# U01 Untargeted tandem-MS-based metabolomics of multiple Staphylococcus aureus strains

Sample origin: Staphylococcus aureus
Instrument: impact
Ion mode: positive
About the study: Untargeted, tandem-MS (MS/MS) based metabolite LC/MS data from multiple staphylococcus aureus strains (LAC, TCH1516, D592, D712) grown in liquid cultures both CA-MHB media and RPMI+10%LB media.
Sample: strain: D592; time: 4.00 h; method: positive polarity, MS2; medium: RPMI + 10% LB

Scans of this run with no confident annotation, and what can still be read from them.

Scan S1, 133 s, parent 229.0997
(84.044) 0.05 C4H6NO+
(125.069) 1.00 C6H9N2O+
(126.072) 0.08
(130.062) 0.03
(153.067) 0.09 C4H13N2O2S+ loss of C6H4
(153.101) 0.42 C8H13N2O+ loss of C2H4OS
(154.105) 0.04
(181.095) 0.64 C9H13N2O2+ loss of CH4S
(182.100) 0.08
Call: Tentatively cyclo(methionylpropyl), CSCCC1NC(=O)C2CCCN2C1=O or a related isomer (C10H16N2O2S, [M+H]+).
Candidates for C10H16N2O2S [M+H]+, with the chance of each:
cyclo(methionylpropyl), CSCCC1NC(=O)C2CCCN2C1=O 57%
not listed 43%

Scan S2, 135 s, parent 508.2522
(86.093) 0.05
(110.071) 1.00 C5H8N3+
(111.074) 0.09
(156.074) 0.05
(181.107) 0.04 C8H13N4O+
(183.108) 0.06 C4H15N4O4+
(209.103) 0.22
(227.112) 0.97
(228.114) 0.13
(265.120) 0.17
(311.174) 0.05 C19H23N2O2+
(341.143) 0.04 C14H21N4O6+
(357.200) 0.04
(373.193) 0.08
(375.217) 0.05
(391.210) 0.39
(392.198) 0.06
(407.235) 0.07 C19H31N6O4+
(419.200) 0.33 C19H27N6O5+ loss of C3H7NO2
(437.224) 0.06
(490.235) 0.05 C22H32N7O6+ loss of H2O
(508.252) 0.78 C22H34N7O7+ precursor
Call: Ion C22H34N7O7+, likely [M+H]+ of C22H33N7O7; structure open. Likely class: Polypeptides.
Candidates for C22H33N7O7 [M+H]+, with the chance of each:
CC(C)CC(NC(=O)CNC(=O)C1CCC(=O)N1)C(=O)NC(Cc1cnc[nH]1)C(=O)NC(C)C(=O)O (in silico) 12%
CCC(C)C(NC(=O)CNC(=O)C1CCC(=O)N1)C(=O)NC(Cc1cnc[nH]1)C(=O)NC(C)C(=O)O (in silico) 7%
not listed 81%

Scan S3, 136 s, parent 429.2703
(110.061) 0.11
(167.082) 0.11
(169.136) 0.11
(183.117) 0.12
(183.146) 0.70 C10H19N2O+
(197.127) 0.23 C10H17N2O2+
(199.176) 0.13
(203.104) 1.00 C13H15O2+
(204.094) 0.10
(209.092) 0.08
(211.142) 0.23 C11H19N2O2+
(215.140) 0.29
(217.122) 0.17 C14H17O2+
(233.147) 0.11 C10H21N2O4+
(244.134) 0.14
(245.131) 0.17
(286.144) 0.11
(310.208) 0.10 C16H28N3O3+
(312.188) 0.15 C15H26N3O4+
(313.193) 0.10
(314.185) 0.15 C18H24N3O2+
(330.207) 0.19
Call: Best ion formula, uncertain: C20H37N4O6+. A better scan would help confirm this.

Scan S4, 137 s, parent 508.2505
(93.046) 0.05
(110.071) 0.95 C5H8N3+
(156.075) 0.05 C6H10N3O2+
(166.061) 0.07 C7H8N3O2+
(169.133) 0.06 C9H17N2O+
(195.112) 0.05 C10H15N2O2+
(209.102) 0.18
(213.121) 0.09 C10H17N2O3+
(223.154) 0.05 C11H19N4O+
(227.113) 1.00 C9H15N4O3+
(228.115) 0.08
(254.151) 0.05 C17H20NO+
(310.177) 0.10
(391.207) 0.53 C18H27N6O4+
(392.210) 0.11
(407.230) 0.05
(419.202) 0.37 C19H27N6O5+ loss of C3H7NO2
(420.209) 0.07
(437.210) 0.11 C19H29N6O6+ loss of C3H5NO
(490.244) 0.05
(491.242) 0.06
(508.249) 0.87 C22H34N7O7+ precursor
Call: Ion C22H34N7O7+, likely [M+H]+ of C22H33N7O7; structure open.
Candidates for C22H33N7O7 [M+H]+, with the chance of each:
CC(C)CC(NC(=O)CNC(=O)C1CCC(=O)N1)C(=O)NC(Cc1cnc[nH]1)C(=O)NC(C)C(=O)O (in silico) 12%
CCC(C)C(NC(=O)CNC(=O)C1CCC(=O)N1)C(=O)NC(Cc1cnc[nH]1)C(=O)NC(C)C(=O)O (in silico) 7%
not listed 81%

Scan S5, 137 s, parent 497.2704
(127.086) 0.13 C6H11N2O+
(133.058) 0.09
(155.080) 0.40 C7H11N2O2+
(156.085) 0.04
(212.099) 0.05
(213.088) 0.12
(230.113) 1.00
(231.116) 0.09
(240.168) 0.10 C12H22N3O2+
(250.153) 0.05 C13H20N3O2+
Call: Tentatively CCC(C)C(NC(=O)C1CCCN1C(=O)CN)C(=O)N1CCCC1C(=O)NC(CC(N)=O)C(=O)O or a related isomer (C22H36N6O7, [M+H]+).
Candidates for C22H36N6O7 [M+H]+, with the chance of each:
CCC(C)C(NC(=O)C1CCCN1C(=O)CN)C(=O)N1CCCC1C(=O)NC(CC(N)=O)C(=O)O 30%
CC(C)CC(NC(=O)C1CCCN1C(=O)CN)C(=O)N1CCCC1C(=O)NC(CC(N)=O)C(=O)O (in silico) 10%
not listed 60%

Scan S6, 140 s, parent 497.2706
(127.086) 0.21 C6H11N2O+
(133.060) 0.05 C4H9N2O3+
(155.080) 0.45 C7H11N2O2+
(156.082) 0.05
(213.086) 0.14
(230.112) 1.00 C9H16N3O4+
(231.115) 0.09
(240.171) 0.05
Call: Tentatively CCC(C)C(NC(=O)C1CCCN1C(=O)CN)C(=O)N1CCCC1C(=O)NC(CC(N)=O)C(=O)O or a related isomer (C22H36N6O7, [M+H]+).
Candidates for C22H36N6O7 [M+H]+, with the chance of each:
CCC(C)C(NC(=O)C1CCCN1C(=O)CN)C(=O)N1CCCC1C(=O)NC(CC(N)=O)C(=O)O 30%
CC(C)CC(NC(=O)C1CCCN1C(=O)CN)C(=O)N1CCCC1C(=O)NC(CC(N)=O)C(=O)O (in silico) 10%
not listed 60%

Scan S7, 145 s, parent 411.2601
(116.069) 0.15 C5H10NO2+
(171.148) 0.12 C9H19N2O+
(213.123) 1.00 C10H17N2O3+
(214.123) 0.11
Call: Likely CC(C)C(N)C(=O)NC(C(=O)N1CCCC1C(=O)N1CCCC1C(=O)O)C(C)C or a close isomer (C20H34N4O5, [M+H]+).
Candidates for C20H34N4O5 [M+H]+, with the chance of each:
CC(C)C(N)C(=O)NC(C(=O)N1CCCC1C(=O)N1CCCC1C(=O)O)C(C)C 78%
not listed 22%

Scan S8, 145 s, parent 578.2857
(120.080) 0.19 C8H10N+
(136.075) 0.14 C8H10NO+
(175.109) 0.23 C12H15O+
(181.094) 0.18
(185.089) 0.46
(203.103) 0.31 C8H15N2O4+
(213.086) 0.19 C9H13N2O4+
(217.084) 0.17 C13H13O3+
(217.133) 0.31
(226.118) 0.17
(229.154) 1.00 C11H21N2O3+
(234.103) 0.14 C12H16N3S+
(245.124) 0.19
(259.073) 0.21
(268.128) 0.18
(312.188) 0.19
(331.161) 0.26 C10H27N4O6S+
(332.126) 0.16 C13H22N3O5S+
(350.138) 0.17 C13H24N3O6S+
(376.188) 0.27
(428.211) 0.37
(429.218) 0.31 C20H33N2O8+
Call: Ion C24H44N5O9S+, likely [M+H]+ of C24H43N5O9S; structure open.

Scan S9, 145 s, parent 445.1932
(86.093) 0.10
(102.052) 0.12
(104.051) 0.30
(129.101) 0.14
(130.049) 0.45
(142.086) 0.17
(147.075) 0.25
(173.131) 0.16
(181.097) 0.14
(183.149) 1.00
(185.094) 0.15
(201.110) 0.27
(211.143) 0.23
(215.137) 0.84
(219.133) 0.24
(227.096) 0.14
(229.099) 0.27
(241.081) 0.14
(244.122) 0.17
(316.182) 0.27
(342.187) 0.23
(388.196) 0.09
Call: Low-mass fragments fit 173.131 C13H17+, 142.086 C7H12NO2+. Ranked ion formulas (unconfirmed): C18H29N4O9+ (91% of fragment height). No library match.

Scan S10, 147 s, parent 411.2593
(116.070) 0.16 C5H10NO2+
(129.102) 0.05 C6H13N2O+
(171.149) 0.05 C9H19N2O+
(213.122) 1.00 C10H17N2O3+
(214.124) 0.13
(215.135) 0.03
Call: Likely CC(C)C(N)C(=O)NC(C(=O)N1CCCC1C(=O)N1CCCC1C(=O)O)C(C)C or a close isomer (C20H34N4O5, [M+H]+).
Candidates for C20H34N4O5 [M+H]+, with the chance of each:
CC(C)C(N)C(=O)NC(C(=O)N1CCCC1C(=O)N1CCCC1C(=O)O)C(C)C 75%
not listed 25%

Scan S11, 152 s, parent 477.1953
(110.076) 0.05
(132.102) 0.07 C6H14NO2+
(138.050) 0.14
(171.112) 0.06
(201.119) 0.08 C7H18N2NaO3+
(203.097) 0.07 C6H16N2NaO4+
(215.138) 0.16
(217.078) 0.05
(221.102) 0.07
(229.158) 0.05 C16H21O+
(234.116) 0.08
(235.069) 0.14
(237.120) 0.50
(245.075) 0.08
(251.078) 0.20
(263.065) 0.14 C12H11N2O5+
(264.066) 0.05
(281.070) 0.18
(360.108) 0.07
(378.128) 0.59 C17H20N3O7+ loss of C3H10NNaO
(379.130) 0.11
(477.192) 1.00 C20H30N4NaO8+ precursor
Call: Ion C20H30N4NaO8+, likely [M+Na]+ of C20H30N4O8; structure open. A better scan would help confirm this.
Candidates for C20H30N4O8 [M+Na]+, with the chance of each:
CC(C)C(NC(=O)C1CCCN1C(=O)C(CCC(=O)O)NC(=O)C1CCC(=O)N1)C(=O)O (in silico) 20%
not listed 80%

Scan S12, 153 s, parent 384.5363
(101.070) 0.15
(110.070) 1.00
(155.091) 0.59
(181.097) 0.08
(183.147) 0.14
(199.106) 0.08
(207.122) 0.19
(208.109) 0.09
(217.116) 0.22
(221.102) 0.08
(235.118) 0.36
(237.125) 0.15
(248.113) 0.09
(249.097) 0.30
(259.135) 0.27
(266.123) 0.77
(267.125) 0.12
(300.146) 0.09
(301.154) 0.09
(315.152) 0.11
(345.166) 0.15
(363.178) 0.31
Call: Low-mass fragments fit 101.070 C4H9N2O+. Formula: undetermined. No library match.

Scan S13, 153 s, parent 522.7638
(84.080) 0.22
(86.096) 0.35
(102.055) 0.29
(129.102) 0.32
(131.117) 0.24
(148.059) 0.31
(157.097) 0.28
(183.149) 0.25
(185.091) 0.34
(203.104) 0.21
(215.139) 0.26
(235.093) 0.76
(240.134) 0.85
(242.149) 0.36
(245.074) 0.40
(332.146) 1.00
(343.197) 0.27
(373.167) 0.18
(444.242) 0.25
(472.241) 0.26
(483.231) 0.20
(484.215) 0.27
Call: Low-mass fragments fit 86.096 C5H12N+, 84.080 C5H10N+. Often a marker: 86.096 (leucine or isoleucine immonium), 84.080 (lysine or pipecolate immonium); isomers are possible. Formula: undetermined. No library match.

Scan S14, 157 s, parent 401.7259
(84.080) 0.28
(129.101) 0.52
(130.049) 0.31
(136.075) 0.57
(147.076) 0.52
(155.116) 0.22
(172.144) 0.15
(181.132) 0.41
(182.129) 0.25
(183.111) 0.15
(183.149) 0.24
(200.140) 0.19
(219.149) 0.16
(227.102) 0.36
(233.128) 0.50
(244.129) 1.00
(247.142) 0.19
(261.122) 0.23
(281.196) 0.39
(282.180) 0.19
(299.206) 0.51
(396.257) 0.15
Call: Low-mass fragments fit 130.049 C5H8NO3+, 84.080 C5H10N+. Often a marker: 84.080 (lysine or pipecolate immonium); isomers are possible. Formula: undetermined. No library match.

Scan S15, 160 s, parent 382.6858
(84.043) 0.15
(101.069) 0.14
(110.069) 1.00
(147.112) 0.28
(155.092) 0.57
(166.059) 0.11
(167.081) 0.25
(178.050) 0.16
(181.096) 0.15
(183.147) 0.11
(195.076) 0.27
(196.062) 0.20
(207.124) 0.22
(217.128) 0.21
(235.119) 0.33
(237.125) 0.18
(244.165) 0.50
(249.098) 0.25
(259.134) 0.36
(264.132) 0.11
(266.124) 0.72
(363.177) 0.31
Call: Low-mass fragments fit 101.069 C4H9N2O+. Formula: undetermined. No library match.

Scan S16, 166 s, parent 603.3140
(136.075) 0.07 C8H10NO+
(147.076) 0.13 C5H11N2O3+
(169.133) 0.11 C9H17N2O+
(197.128) 0.17 C10H17N2O2+
(227.103) 0.05
(233.129) 0.07 C18H17+
(244.128) 1.00
(245.131) 0.11
(261.122) 0.04 C14H17N2O3+
(360.190) 0.04
(407.192) 0.10
(504.248) 0.07
(603.314) 0.23 C29H43N6O8+ precursor
Call: Likely CC(C)C(N)C(=O)N1CCCC1C(=O)NC(Cc1ccc(O)cc1)C(=O)N1CCCC1C(=O)NC(CCC(N)=O)C(=O)O or a close isomer (C29H42N6O8, [M+H]+).
Candidates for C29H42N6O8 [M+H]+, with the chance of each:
CC(C)C(N)C(=O)N1CCCC1C(=O)NC(Cc1ccc(O)cc1)C(=O)N1CCCC1C(=O)NC(CCC(N)=O)C(=O)O 78%
not listed 22%

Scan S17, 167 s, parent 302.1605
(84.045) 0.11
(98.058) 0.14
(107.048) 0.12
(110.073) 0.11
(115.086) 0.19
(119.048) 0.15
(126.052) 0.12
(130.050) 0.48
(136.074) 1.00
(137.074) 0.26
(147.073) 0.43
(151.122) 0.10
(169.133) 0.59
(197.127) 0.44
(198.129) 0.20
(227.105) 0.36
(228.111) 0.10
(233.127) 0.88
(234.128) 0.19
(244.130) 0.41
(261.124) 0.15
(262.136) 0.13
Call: Low-mass fragments fit 169.133 C9H17N2O+, 151.122 C9H15N2+, 115.086 C5H11N2O+. Ranked ion formulas (unconfirmed): C15H20N5O2+ (77% of fragment height). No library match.

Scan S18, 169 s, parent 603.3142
(136.074) 0.09 C8H10NO+
(147.075) 0.16 C5H11N2O3+
(169.134) 0.13 C9H17N2O+
(197.128) 0.21 C10H17N2O2+
(227.102) 0.06
(233.127) 0.08 C13H17N2O2+
(244.128) 1.00 C10H18N3O4+
(245.131) 0.12
(261.119) 0.05
(360.190) 0.05
(407.191) 0.10
(504.242) 0.06 C24H34N5O7+ loss of C5H9NO
(603.313) 0.21 C29H43N6O8+ precursor
Call: Likely CC(C)C(N)C(=O)N1CCCC1C(=O)NC(Cc1ccc(O)cc1)C(=O)N1CCCC1C(=O)NC(CCC(N)=O)C(=O)O or a close isomer (C29H42N6O8, [M+H]+).
Candidates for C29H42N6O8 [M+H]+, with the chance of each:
CC(C)C(N)C(=O)N1CCCC1C(=O)NC(Cc1ccc(O)cc1)C(=O)N1CCCC1C(=O)NC(CCC(N)=O)C(=O)O 78%
not listed 22%

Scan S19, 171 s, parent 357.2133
(84.081) 0.25 C5H10N+
(86.095) 0.22 C5H12N+
(110.071) 0.15
(115.088) 0.29
(129.103) 1.00
(148.059) 0.17 C5H10NO4+
(155.080) 0.19 C7H11N2O2+
(180.116) 0.30
(181.098) 0.20 C14H13+
(181.132) 0.36 C10H17N2O+
(183.150) 0.19
(197.126) 0.32 C10H17N2O2+
(198.124) 0.21 C14H16N+
(199.128) 0.16
(201.121) 0.30 C9H17N2O3+
(211.131) 0.15 C12H19O3+
(226.118) 0.82 C10H16N3O3+
(227.110) 0.22 C9H15N4O3+
(228.167) 0.19 C11H22N3O2+
(247.120) 0.22
(294.170) 0.15
(339.200) 0.15 C16H27N4O4+ loss of H2O
Call: Best ion formula, uncertain: C16H29N4O5+.
Candidates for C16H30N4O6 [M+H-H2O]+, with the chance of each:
Lys-Asp-Ile, CCC(C)C(NC(=O)C(CC(=O)O)NC(=O)C(N)CCCCN)C(=O)O 15%
Asp-Lys-Leu, CC(C)CC(NC(=O)C(CCCCN)NC(=O)C(N)CC(=O)O)C(=O)O 4%
not listed 81%

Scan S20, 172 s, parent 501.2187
(84.045) 0.16 C4H6NO+
(86.097) 0.10 C5H12N+
(102.055) 0.40 C4H8NO2+
(129.065) 0.10 C5H9N2O2+
(130.049) 0.42 C5H8NO3+
(141.066) 0.06
(148.059) 0.31 C5H10NO4+
(167.080) 0.05 C8H11N2O2+
(195.076) 0.09 C9H11N2O3+
(197.127) 1.00 C10H17N2O2+
(198.130) 0.16
(213.087) 0.13
(225.122) 0.24 C11H17N2O3+
(226.119) 0.06
(241.081) 0.55 C10H13N2O5+
(242.082) 0.08
(245.112) 0.08 C10H17N2O5+
(259.090) 0.59 C10H15N2O6+
(260.096) 0.08 C7H18NO9+
(277.098) 0.05 C5H17N4O9+
(326.167) 0.05 C15H24N3O5+
(354.162) 0.06 C16H24N3O6+
Call: Ion C21H33N4O10+, likely [M+H]+ of C21H32N4O10; structure open. Likely class: Polypeptides.
Candidates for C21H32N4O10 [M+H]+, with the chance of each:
CC(C)CC(NC(=O)C1CCC(=O)N1)C(=O)NC(CCC(=O)O)C(=O)NC(CCC(=O)O)C(=O)O (in silico) 8%
CCC(C)C(NC(=O)C1CCC(=O)N1)C(=O)NC(CCC(=O)O)C(=O)NC(CCC(=O)O)C(=O)O (in silico) 7%
not listed 85%

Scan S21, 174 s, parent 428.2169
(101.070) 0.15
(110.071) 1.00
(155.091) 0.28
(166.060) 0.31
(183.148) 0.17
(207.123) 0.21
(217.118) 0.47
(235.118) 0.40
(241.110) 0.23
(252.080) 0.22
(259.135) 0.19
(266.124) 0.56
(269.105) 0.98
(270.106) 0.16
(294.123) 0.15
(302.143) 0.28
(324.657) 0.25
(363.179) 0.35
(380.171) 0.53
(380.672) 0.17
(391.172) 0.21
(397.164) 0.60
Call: Low-mass fragments fit 101.070 C4H9N2O+. Formula: undetermined. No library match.

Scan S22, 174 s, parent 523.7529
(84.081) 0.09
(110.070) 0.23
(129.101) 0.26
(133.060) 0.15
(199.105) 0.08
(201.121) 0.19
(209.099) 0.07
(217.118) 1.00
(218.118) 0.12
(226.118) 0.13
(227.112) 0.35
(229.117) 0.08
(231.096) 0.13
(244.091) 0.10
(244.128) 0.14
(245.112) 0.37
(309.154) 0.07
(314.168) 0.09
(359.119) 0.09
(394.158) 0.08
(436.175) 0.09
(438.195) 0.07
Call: Low-mass fragments fit 84.081 C5H10N+. Formula: undetermined. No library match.
